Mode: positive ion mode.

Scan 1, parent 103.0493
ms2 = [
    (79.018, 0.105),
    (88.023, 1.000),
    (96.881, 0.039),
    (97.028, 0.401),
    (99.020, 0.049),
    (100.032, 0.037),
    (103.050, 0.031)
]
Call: Tentative composition C3H7N2O2+. A better scan would help confirm this. Much of the strong signal is not assigned to this ion. RT 6.1 min.

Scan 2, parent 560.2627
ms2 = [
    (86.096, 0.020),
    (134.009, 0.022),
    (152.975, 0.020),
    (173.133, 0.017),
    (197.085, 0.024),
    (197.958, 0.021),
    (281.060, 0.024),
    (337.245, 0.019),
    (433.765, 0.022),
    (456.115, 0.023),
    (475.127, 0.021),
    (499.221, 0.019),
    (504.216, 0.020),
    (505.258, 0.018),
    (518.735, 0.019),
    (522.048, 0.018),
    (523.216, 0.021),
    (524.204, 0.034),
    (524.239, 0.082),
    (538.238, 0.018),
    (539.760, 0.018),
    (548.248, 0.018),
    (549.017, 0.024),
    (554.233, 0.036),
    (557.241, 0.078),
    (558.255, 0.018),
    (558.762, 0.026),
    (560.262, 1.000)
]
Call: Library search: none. Formula: undetermined. Precursor loses 2 H2O to 524.239. RT 2.7 min.

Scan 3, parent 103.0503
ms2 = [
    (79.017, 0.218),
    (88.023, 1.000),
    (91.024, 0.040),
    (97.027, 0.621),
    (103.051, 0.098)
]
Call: Tentative composition C3H7N2O2+. A better scan would help confirm this. Much of the strong signal is not assigned to this ion. RT 6.2 min.

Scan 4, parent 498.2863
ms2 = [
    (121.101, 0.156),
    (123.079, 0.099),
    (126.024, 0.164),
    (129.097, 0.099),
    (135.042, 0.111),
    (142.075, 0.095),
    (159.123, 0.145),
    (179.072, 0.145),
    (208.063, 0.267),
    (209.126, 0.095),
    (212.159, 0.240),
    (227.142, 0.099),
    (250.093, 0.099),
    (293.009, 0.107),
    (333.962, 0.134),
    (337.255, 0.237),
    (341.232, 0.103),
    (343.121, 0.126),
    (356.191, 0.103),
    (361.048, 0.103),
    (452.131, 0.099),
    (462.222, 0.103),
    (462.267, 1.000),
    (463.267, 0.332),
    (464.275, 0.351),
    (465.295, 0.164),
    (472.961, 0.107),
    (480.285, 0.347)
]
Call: Tentative composition C26H44NO6S+. Class: Steroids and steroid derivatives. RT 2.7 min.
Assigned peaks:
  121.101 = C9H13+
  123.079 = C8H11O+
  208.063 = C7H14NO4S+
  227.142 = C16H19O+
  343.121 = C16H23O6S+
  356.191 = C18H30NO4S+
  462.267 = C26H40NO4S+

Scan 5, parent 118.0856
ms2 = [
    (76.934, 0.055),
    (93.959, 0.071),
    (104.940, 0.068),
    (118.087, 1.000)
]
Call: Tentative composition C5H12NO2+. RT 9.3 min.

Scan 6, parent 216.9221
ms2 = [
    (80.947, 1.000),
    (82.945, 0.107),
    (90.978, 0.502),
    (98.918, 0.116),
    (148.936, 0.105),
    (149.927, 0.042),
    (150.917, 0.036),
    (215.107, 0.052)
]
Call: Reads as salt cluster ion (C2O2ClF3Na3+). RT 0.3 min.

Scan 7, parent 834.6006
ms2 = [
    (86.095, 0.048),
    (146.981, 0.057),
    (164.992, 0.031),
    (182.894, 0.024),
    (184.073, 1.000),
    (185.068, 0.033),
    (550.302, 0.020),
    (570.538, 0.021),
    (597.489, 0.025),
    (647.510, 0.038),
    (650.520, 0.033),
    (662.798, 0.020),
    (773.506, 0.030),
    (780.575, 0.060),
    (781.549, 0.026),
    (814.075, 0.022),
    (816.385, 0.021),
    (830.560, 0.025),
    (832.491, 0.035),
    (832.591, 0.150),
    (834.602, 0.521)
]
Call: Likely formula C48H84NO8P ([M+H]+, ion C48H85NO8P+). Class: Glycerophospholipids. RT 10.5 min.
Assigned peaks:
  184.073 = C5H15NO4P+
  834.602 = precursor

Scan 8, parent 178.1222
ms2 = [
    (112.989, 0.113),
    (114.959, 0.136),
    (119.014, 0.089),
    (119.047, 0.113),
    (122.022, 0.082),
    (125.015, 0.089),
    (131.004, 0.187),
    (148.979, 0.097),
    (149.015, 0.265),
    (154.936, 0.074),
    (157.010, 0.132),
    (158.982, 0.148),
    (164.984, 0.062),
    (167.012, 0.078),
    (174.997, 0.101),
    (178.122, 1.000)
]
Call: Tentative composition C11H16NO+. A better scan would help confirm this. Much of the strong signal is not assigned to this ion. RT 4.1 min.

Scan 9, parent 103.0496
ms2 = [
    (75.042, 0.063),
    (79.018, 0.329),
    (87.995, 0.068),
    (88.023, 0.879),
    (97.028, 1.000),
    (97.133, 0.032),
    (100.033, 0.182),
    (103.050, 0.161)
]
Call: Tentative composition C3H7N2O2+. A better scan would help confirm this. Much of the strong signal is not assigned to this ion. RT 4.9 min.

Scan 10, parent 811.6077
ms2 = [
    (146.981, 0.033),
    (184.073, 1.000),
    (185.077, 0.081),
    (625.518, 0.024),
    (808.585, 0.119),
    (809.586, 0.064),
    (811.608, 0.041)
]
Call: Likely the lipid PC 38:4 (C46H84NO8P, [M+H]+). The selected precursor is its M+1 isotope peak. RT 10.5 min.

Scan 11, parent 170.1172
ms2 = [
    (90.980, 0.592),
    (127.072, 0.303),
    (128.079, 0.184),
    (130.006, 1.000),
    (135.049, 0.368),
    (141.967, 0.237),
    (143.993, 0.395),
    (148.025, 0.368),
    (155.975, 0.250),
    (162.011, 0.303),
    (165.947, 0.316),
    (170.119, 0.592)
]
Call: Ion formula C9H16NO2+; adduct and structure open. A better scan would help confirm this. Much of the strong signal is not assigned to this ion. RT 2.1 min.

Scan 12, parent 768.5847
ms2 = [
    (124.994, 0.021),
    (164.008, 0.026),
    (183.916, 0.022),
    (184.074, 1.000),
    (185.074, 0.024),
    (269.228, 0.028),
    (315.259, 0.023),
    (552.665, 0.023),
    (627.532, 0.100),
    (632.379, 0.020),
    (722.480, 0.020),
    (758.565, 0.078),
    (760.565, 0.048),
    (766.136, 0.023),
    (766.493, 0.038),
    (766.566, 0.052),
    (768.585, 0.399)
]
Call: Likely the lipid PC O-36:4 (C44H82NO7P, [M+H]+). A better scan would help confirm this. RT 10.4 min.
Assigned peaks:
  627.532 = C41H71O4+
  768.585 = precursor

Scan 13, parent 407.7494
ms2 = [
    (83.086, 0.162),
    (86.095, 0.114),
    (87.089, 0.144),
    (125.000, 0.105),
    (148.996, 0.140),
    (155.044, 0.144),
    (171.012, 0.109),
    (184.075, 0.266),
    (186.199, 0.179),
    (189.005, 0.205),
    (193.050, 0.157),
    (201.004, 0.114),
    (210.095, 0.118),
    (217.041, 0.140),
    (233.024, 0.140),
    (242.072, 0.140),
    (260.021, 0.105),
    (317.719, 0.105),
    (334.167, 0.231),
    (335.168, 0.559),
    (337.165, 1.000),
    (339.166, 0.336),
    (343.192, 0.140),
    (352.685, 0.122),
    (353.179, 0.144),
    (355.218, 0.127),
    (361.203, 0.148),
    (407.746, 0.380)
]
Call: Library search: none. Formula: undetermined. RT 8.8 min.

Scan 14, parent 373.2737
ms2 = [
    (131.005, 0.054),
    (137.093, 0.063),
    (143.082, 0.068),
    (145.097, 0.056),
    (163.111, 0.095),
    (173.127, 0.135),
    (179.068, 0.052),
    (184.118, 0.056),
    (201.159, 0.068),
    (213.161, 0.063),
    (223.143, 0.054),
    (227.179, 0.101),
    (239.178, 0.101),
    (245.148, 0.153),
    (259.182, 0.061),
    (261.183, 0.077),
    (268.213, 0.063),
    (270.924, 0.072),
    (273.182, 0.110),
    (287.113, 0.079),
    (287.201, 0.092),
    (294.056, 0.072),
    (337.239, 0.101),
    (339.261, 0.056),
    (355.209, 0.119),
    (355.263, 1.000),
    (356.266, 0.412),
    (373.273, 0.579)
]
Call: Likely formula C24H36O3 ([M+H]+, ion C24H37O3+). RT 3.1 min.
Assigned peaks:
  163.111 = C11H15O+
  227.179 = C17H23+
  239.178 = C18H23+
  287.201 = C19H27O2+
  355.263 = C24H35O2+
  373.273 = precursor

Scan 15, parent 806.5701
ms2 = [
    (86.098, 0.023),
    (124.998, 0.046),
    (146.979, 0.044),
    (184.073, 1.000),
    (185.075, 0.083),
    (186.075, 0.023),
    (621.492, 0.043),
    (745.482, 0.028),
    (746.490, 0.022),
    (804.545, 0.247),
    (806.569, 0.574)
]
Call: Likely formula C46H80NO8P ([M+H]+, ion C46H81NO8P+). Class: Glycerophospholipids. A better scan would help confirm this. RT 7.2 min.
Assigned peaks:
  184.073 = C5H15NO4P+
  806.569 = precursor

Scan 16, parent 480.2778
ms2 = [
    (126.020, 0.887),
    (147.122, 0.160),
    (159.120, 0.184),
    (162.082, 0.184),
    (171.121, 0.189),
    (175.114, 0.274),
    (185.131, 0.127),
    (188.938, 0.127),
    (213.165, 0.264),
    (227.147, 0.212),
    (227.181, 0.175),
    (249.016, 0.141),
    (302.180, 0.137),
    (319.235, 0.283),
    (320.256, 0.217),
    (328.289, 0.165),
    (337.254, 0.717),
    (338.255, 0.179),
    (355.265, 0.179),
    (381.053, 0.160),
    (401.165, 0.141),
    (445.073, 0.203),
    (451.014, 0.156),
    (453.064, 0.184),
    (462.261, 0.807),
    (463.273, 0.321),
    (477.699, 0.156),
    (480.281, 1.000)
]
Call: Ion formula C26H42NO5S+; adduct and structure open. May be an in-source fragment. RT 2.5 min.

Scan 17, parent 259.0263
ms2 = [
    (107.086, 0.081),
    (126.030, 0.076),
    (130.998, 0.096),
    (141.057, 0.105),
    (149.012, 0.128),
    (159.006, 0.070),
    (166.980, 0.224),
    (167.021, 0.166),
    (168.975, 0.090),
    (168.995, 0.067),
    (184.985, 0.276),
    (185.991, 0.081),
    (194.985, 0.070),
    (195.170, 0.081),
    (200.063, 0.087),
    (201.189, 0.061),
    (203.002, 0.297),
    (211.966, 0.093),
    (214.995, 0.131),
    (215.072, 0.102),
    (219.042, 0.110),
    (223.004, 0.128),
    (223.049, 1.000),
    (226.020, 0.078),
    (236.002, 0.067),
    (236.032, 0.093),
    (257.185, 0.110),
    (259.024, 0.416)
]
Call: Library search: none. Formula: undetermined. Precursor loses HCl to 223.049, 2 H2O to 223.004. RT 4.5 min.

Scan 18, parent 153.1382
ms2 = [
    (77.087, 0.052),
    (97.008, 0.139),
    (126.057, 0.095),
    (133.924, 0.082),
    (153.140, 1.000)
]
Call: Tentative composition C9H17N2+. A better scan would help confirm this. RT 10.3 min.

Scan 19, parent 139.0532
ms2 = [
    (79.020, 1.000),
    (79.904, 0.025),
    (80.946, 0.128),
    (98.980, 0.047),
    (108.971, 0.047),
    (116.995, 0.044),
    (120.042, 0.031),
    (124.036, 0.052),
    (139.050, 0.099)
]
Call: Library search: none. Ranked ion formulas (unconfirmed): C3H11N2O2S+, score 0.15. RT 0.3 min.

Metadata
Species: Mus musculus
Instrument: Bruker impact HD (Q-TOF)
Study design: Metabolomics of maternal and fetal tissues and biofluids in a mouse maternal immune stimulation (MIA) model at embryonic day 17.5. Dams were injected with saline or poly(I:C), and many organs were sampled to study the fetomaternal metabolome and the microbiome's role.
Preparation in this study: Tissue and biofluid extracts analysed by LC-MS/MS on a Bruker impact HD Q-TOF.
Time: embryonic day 17.5
Title: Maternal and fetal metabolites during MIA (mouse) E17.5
Keywords: Microbiome, pregnancy, fetomaternal
